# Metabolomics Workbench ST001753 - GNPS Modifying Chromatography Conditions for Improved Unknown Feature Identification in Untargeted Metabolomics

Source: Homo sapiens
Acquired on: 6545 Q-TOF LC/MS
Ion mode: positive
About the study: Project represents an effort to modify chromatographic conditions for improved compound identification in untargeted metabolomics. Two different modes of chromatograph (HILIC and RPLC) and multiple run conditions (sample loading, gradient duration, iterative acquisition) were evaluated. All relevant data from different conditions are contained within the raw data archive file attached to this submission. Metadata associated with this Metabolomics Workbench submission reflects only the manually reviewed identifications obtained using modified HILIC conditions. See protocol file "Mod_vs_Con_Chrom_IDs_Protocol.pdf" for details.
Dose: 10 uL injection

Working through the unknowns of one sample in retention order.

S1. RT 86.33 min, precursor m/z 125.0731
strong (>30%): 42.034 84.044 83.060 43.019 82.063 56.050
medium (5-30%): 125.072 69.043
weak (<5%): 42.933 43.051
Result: Fragments with one fitting formula: 56.050 C3H6N+.

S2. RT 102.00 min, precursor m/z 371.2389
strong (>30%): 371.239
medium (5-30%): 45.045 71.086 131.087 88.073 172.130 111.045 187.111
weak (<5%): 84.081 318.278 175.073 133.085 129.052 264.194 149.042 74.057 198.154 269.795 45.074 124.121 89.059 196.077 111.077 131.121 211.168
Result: Fragments with one fitting formula: 84.081 C5H10N+, 71.086 C5H11+. Possible markers: 84.081 (lysine or pipecolate immonium).

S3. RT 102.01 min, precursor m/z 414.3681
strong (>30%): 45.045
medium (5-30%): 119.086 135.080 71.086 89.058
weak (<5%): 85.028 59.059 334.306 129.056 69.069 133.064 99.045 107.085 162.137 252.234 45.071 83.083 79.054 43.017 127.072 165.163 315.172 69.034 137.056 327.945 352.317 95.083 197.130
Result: Fragments with one fitting formula: 135.080 C9H11O+, 119.086 C9H11+, 71.086 C5H11+. Formula candidates: C23H48N3O3+ (73% of fragment height).
